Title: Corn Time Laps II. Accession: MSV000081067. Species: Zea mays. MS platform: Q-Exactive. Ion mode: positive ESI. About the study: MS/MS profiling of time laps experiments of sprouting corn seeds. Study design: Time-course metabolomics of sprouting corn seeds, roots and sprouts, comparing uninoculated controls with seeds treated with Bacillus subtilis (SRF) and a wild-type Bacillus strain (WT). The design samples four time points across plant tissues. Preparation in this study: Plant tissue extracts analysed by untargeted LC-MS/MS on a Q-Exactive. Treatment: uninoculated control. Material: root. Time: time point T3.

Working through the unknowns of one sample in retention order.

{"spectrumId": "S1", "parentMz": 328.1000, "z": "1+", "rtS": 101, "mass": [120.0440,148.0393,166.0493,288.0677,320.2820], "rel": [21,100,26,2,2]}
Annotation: Tentative formulas, best first: C18H18NO3S+ (score 0.73, explains 93%); C12H19NNaO8+ (score 0.27, explains 93%). If right, neutral C18H17NO3S, [M+H]+. If C18H18NO3S+: fragments: 166.0493 C8H8NO3+, 148.0393 C8H6NO2+, 120.0440 C7H6NO+.

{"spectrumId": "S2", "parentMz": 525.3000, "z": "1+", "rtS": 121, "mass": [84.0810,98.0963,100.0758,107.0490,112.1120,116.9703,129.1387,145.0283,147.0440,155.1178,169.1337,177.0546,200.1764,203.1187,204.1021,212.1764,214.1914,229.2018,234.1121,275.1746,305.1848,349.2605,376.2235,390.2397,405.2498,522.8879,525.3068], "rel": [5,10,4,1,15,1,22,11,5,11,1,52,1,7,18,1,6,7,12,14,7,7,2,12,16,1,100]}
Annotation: By mass alone: 129.1387 C7H17N2+, 112.1120 C7H14N+, 100.0758 C5H10NO+, 98.0963 C6H12N+, 84.0810 C5H10N+.

{"spectrumId": "S3", "parentMz": 272.2580, "z": "1+", "rtS": 268, "mass": [80.9907,89.0893,89.9671,100.0759,104.0709,113.9755,195.1388,196.8544,218.9125,230.7629,245.9282,248.9008,254.2475,272.2584], "rel": [4,3,3,15,6,3,4,4,3,3,3,3,100,71], "annotation": ["","","","C5H10NO+ loss of C11H24O","C4H10NO2+ loss of C12H24","","","","","","","","C16H32NO+ loss of H2O","C16H34NO2+ (precursor)"]}
Annotation: Composition C16H34NO2+; not identified further. This scan alone may not settle the call. (p = 0.98)

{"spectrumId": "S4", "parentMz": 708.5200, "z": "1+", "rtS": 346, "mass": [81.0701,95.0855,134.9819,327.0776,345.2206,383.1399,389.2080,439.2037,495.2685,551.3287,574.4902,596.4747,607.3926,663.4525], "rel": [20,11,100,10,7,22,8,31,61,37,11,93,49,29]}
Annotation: By mass alone: 95.0855 C7H11+, 81.0701 C6H9+.

{"spectrumId": "S5", "parentMz": 707.4600, "z": "1+", "rtS": 346, "mass": [79.0544,81.0701,83.0859,93.0700,95.0855,97.1012,107.0857,109.1012,121.1012,131.0858,134.9818,135.1164,294.8441,356.1930,573.4848,578.5227,595.4704,604.1852,608.3914,707.4638], "rel": [7,10,6,11,17,3,7,4,4,3,100,2,2,2,22,13,100,2,2,38], "annotation": ["C6H7+","C6H9+","C6H11+","C7H9+","C7H11+","","C8H11+","","","","CH5NaO4P+","","","","","","","","","C38H69NaO8P+ (precursor)"]}
Annotation: Likely formula C38H69O8P ([M+Na]+, ion C38H69NaO8P+). Class: Glycerophospholipids. (p = 0.94).
Structure candidates for C38H69O8P [M+Na]+, most likely first: CCC=CCC=CCC=CCCCCCCCC(=O)OC(COC(=O)CCCCCCCCCCCCCCC)COP(=O)(O)OC 0.30 | CCC=CCC=CCC=CCCCCCCCC(=O)OCC(COP(=O)(O)OC)OC(=O)CCCCCCCCCCCCCCC (in silico) 0.04 | CCCCC=CCC=CCCCCCCCC(=O)OC(COC(=O)CCCCCCCC=CCCCCCCC)COP(=O)(O)OC 0.03 | something else 0.63

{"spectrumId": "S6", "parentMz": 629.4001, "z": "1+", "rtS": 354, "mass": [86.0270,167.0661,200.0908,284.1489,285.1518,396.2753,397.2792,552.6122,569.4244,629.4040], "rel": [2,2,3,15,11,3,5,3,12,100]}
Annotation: Tentative composition C35H58NaO8+. This ion alone may not settle the call.

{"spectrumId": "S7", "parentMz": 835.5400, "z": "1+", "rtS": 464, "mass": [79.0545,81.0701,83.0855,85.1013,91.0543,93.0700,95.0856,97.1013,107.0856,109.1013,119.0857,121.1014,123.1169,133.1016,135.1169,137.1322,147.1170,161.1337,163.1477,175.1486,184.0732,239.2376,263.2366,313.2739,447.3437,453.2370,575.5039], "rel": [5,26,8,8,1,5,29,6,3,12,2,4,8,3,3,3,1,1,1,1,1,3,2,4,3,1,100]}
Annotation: By mass alone: 123.1169 C9H15+, 109.1013 C8H13+, 97.1013 C7H13+, 95.0856 C7H11+, 93.0700 C7H9+, 85.1013 C6H13+, 83.0855 C6H11+, 81.0701 C6H9+.
